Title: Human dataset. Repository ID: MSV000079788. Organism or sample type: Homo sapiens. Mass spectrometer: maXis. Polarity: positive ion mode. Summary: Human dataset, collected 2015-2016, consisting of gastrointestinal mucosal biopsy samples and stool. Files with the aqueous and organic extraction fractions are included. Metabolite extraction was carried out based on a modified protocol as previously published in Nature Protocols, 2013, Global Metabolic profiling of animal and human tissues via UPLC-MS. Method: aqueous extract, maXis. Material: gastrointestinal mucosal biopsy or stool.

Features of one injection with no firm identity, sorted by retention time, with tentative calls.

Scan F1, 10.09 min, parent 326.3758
Abundant [over 20%]: 186.221 [C12H28N+ (C10H20 lost)],326.376 [C22H48N+ (precursor)]
Less abundant [5 to 20%]: 187.224
Low abundance [up to 5%]: 91.057,99.074,115.962,116.973,135.109,136.074,140.123,148.988,149.026,157.088,160.963,162.138,169.070,176.961,178.169,184.206 [C12H26N+ (C10H22 lost)],185.207,185.909,186.935,187.193,190.937,193.929,211.912,225.193,244.925,249.071,251.918,281.154,295.047,295.877,311.092,312.848,323.235
Assignment: Tentatively Didecyl-dimethylammonium, CCCCCCCCCC[N+](C)(C)CCCCCCCCCC or a related isomer (C22H48N, [M]+).
Structure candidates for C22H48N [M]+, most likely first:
  Didecyl-dimethylammonium, CCCCCCCCCC[N+](C)(C)CCCCCCCCCC: 0.58
  something else: 0.42

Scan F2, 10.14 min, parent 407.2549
Abundant [over 20%]: 112.999 [CH6O4P+],169.025 [C4H10O5P+]
Less abundant [5 to 20%]: 139.013,170.030
Low abundance [up to 5%]: 61.094,118.922,131.010,143.122,169.070,169.088,171.033,234.146,270.099,366.881
Assignment: Ion formula probably C20H40O6P+. Another ion of the same compound would help confirm this.

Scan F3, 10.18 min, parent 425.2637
Abundant [over 20%]: 112.999 [CH6O4P+],169.025 [C4H10O5P+],313.272 [C19H37O3+ (CH5O4P lost)],314.274
Less abundant [5 to 20%]: 94.988 [CH4O3P+],95.084 [C7H11+],170.026,187.033,239.238 [C16H31O+ (C4H11O6P lost)],315.278
Low abundance [up to 5%]: 109.099 [C8H13+],139.111,221.221,257.245 [C16H33O2+ (C4H9O5P lost)],258.251
Assignment: Tentatively CCCCCCCCCCCCCCCC(=O)OCC(O)COP(=O)(O)OC or a related isomer (C20H41O7P, [M+H]+). Class: Glycerophospholipids.
Structure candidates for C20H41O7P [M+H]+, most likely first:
  CCCCCCCCCCCCCCCC(=O)OCC(O)COP(=O)(O)OC: 0.60
  CCCCCCCCCCCCCCCC(=O)OC(CO)COP(=O)(O)OC (in silico): 0.05
  something else: 0.35

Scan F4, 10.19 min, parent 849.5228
Abundant [over 20%]: 169.025 [C4H10O5P+],313.271 [C19H37O3+],314.272,407.253
Less abundant [5 to 20%]: 110.069,112.999 [CH6O4P+],120.080,129.100,130.063,131.119,136.074,137.082 [C5H13O4+],159.090,167.127,170.027,184.072,192.126,202.974 [C6H4O6P+],211.117 [C8H19O6+],228.122,240.130,257.244 [C16H33O2+],259.104,266.047,295.136,309.125,334.667,334.699,339.263,427.468,486.145,501.539 [C36H69+],568.304,652.765,709.365 [C30H63O14P2+ (C10H20 lost)],834.902
Assignment: Ion formula probably C40H83O14P2+. Another ion of the same compound would help confirm this.

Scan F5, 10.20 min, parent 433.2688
Abundant [over 20%]: 112.998 [CH6O4P+],169.025 [C4H10O5P+]
Less abundant [5 to 20%]: 91.860,94.994,104.864,105.001,109.101 [C8H13+],114.006,121.101 [C9H13+],128.875,153.997,168.007,170.029,172.956,174.994,239.245,247.239 [C18H31+ (C4H11O6P lost)],267.905,353.189 [C19H30O4P+ (C3H12O2 lost)],354.180
Low abundance [up to 5%]: 75.938,78.007,95.084 [C7H11+],155.007,159.113,162.985,167.168,172.993,186.978,187.038,207.124,299.148,304.147,305.188 [C15H30O4P+ (C7H12O2 lost)],355.307,383.163
Assignment: Ion formula probably C22H42O6P+. A better scan would help confirm this.

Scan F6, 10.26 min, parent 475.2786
Abundant [over 20%]: 134.981 [CH5NaO4P+],209.020,339.284,341.303 [C21H41O3+ (CH4NaO4P lost)],473.264,475.278 [C22H45NaO7P+ (precursor)]
Less abundant [5 to 20%]: 83.979,97.099 [C7H13+],109.106,112.997,135.077 [C7H12NaO+],152.115,158.958,159.032,163.984,169.025,181.046,185.026,189.164 [C14H21+],197.047,209.088,248.155,268.269,307.195,333.199,336.976,339.333,340.288,340.925,342.307,363.177,363.292,372.172,381.292 [C21H42NaO4+ (CH3O3P lost)],404.167,456.347
Assignment: Tentatively CCCCCCCCCCCCCCCCCC(=O)OCC(O)COP(=O)(O)OC or a related isomer (C22H45O7P, [M+Na]+). A better scan would help confirm this.
Structure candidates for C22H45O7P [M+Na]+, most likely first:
  CCCCCCCCCCCCCCCCCC(=O)OCC(O)COP(=O)(O)OC: 0.61
  something else: 0.39

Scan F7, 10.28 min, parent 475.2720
Abundant [over 20%]: 134.978,339.282,341.300,342.303,473.253,475.272 [C21H39N4O8+ (precursor)]
Less abundant [5 to 20%]: 71.017,94.990,95.085 [C7H11+],107.080 [C3H11N2O2+],112.995,125.090,136.054,140.990,143.101,150.943,152.058,163.005,169.025,176.997,197.176 [C10H21N4+],209.013,210.017,231.976,238.150,300.883,321.274,340.286,341.951,363.188,363.281 [C18H39N2O5+ (C3N2O3 lost)],381.285,408.003,444.248,450.192,457.265 [C21H37N4O7+ (H2O lost)]
Assignment: Ion formula probably C21H39N4O8+. This spectrum alone may not be enough to confirm it.

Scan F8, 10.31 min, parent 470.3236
Abundant [over 20%]: 109.097,113.000 [CH6O4P+],124.935,134.979,156.963,169.024 [C4H10O5P+],313.270 [C19H37O3+ (C3H12NO4P lost)],339.287 [C21H39O3+ (CH10NO4P lost)],340.294,341.304 [C21H41O3+ (CH8NO4P lost)],437.202
Less abundant [5 to 20%]: 86.895,135.119,137.131 [C10H17+],149.127,151.151,153.122,170.028,179.179 [C13H23+],183.211 [C13H27+],187.936,188.113,201.182 [C12H25O2+],209.016,222.235,222.997,245.947,285.272,314.282,329.029,337.275 [C21H37O3+ (CH12NO4P lost)],342.304,357.224,379.277,407.274,438.207
Assignment: Ion formula probably C22H49NO7P+.
Structure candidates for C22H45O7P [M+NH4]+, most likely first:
  CCCCCCCCCCCCCCCCCC(=O)OCC(O)COP(=O)(O)OC: 0.34
  something else: 0.66

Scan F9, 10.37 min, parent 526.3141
Abundant [over 20%]: 173.021,184.076 [C12H10NO+],341.305 [C21H41O3+ (C3H8NO6P lost)],421.267 [C21H42O6P+ (C3H7NO3 lost)]
Less abundant [5 to 20%]: 98.983 [H4O4P+],104.109,109.102 [C8H13+],113.007 [CH5O6+],138.000,150.945,155.011,158.975,169.061 [C5H14O4P+],176.069 [C10H10NO2+],179.923,185.938,186.013,201.925,207.938,223.108 [C9H20O4P+],229.936,231.944,242.955,245.960,252.027,267.262,283.266,293.187 [C14H30O4P+],314.275,323.036,327.195,337.197,339.294,342.311,343.309,437.206
Assignment: Tentatively the lipid LPS 18:0 (C24H48NO9P, [M+H]+).

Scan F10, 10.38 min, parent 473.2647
Abundant [over 20%]: 95.085 [C7H11+],112.999,134.983,169.024,209.018,313.273 [C19H37O3+ (C3H6NaO4P lost)],339.290 [C21H39O3+ (CH4NaO4P lost)],340.296,341.303 [C21H41O3+ (CH2NaO4P lost)],342.310,471.246,473.264 [C22H43NaO7P+ (precursor)]
Less abundant [5 to 20%]: 93.070 [C7H9+],94.990,97.099,143.106 [C8H15O2+],150.134,161.100,176.993,177.167,184.071,187.150,188.041,192.185,211.028,269.160,314.271,317.178,319.935,321.224,337.268,379.284 [C21H40NaO4+ (CH3O3P lost)],381.294 [C21H42NaO4+ (CHO3P lost)],435.286,443.250 [C21H41NaO6P+ (CH2O lost)],470.240
Assignment: Ion formula probably C22H43NaO7P+.
Structure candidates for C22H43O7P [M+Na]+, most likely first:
  CCCCCCCCC=CCCCCCCCC(=O)OCC(O)COP(=O)(O)OC: 0.27
  (2-methoxy-3-phosphonooxypropyl) (Z)-octadec-9-enoate, CCCCCCCCC=CCCCCCCCC(=O)OCC(COP(=O)(O)O)OC: 0.14
  CCCCCCCCC=CCCCCCCCC(=O)OC(CO)COP(=O)(O)OC: 0.03
  something else: 0.56

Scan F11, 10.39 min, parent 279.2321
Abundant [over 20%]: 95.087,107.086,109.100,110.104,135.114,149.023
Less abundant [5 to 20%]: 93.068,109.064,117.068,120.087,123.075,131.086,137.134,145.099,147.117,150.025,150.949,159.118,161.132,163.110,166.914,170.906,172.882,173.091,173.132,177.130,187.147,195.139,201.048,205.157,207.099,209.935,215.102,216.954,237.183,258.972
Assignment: Ion formula probably C18H31O2+. Some main peaks are unassigned, so the spectrum may be mixed.

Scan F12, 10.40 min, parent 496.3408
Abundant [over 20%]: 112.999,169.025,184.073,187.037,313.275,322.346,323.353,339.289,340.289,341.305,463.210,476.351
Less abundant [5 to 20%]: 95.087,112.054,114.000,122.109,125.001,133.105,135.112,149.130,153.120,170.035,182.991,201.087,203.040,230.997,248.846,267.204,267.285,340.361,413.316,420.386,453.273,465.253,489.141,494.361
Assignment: Tentative formulas, best first: C24H51NO7P+ (score 0.18, explains 73%). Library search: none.

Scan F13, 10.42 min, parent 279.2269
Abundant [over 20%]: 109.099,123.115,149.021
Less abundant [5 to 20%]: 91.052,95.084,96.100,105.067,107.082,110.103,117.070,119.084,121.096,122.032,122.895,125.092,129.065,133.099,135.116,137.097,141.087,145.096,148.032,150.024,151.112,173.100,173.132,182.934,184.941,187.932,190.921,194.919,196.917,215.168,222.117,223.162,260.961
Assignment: Formula: undetermined. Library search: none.

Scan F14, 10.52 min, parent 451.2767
Abundant [over 20%]: 112.998 [CH6O4P+],169.023 [C4H10O5P+],339.285 [C21H39O3+ (CH5O4P lost)],340.289
Less abundant [5 to 20%]: 109.099 [C8H13+],135.115 [C10H15+],149.129,170.027,187.034 [C4H12O6P+],265.247,341.300 [C21H41O3+ (CH3O4P lost)]
Low abundance [up to 5%]: 95.083,97.099,107.083,111.115,121.099
Assignment: Tentatively CCCCCCCCC=CCCCCCCCC(=O)OCC(O)COP(=O)(O)OC or a related isomer (C22H43O7P, [M+H]+). Class: Glycerophospholipids.
Structure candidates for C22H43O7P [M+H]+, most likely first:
  CCCCCCCCC=CCCCCCCCC(=O)OCC(O)COP(=O)(O)OC: 0.52
  CCCCCCCCC=CCCCCCCCC(=O)OC(CO)COP(=O)(O)OC: 0.08
  something else: 0.40

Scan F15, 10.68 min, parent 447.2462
Abundant [over 20%]: 112.999,169.025,339.288 [C19H40NaO3+ (CHO4P lost)],447.249 [C20H41NaO7P+ (precursor)]
Less abundant [5 to 20%]: 95.085 [C7H11+],99.078,109.100 [C8H13+],121.101 [C9H13+],134.981 [CH5NaO4P+],135.117 [C10H15+],151.150,187.032,209.019,247.239,265.249,313.271 [C19H37O3+ (CH4NaO4P lost)],337.269 [C19H38NaO3+ (CH3O4P lost)],338.277
Low abundance [up to 5%]: 54.053,94.989,118.085,123.116,139.108 [C7H16NaO+],147.118,149.135,163.150,177.125,194.060,205.189,257.248 [C16H33O2+ (C4H8NaO5P lost)],280.012,313.020,313.316,340.298,353.258,445.282
Assignment: Ion formula probably C20H41NaO7P+. This spectrum alone may not be enough to confirm it.
Structure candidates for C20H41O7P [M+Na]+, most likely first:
  CCCCCCCCCCCCCCCC(=O)OCC(O)COP(=O)(O)OC: 0.33
  something else: 0.67
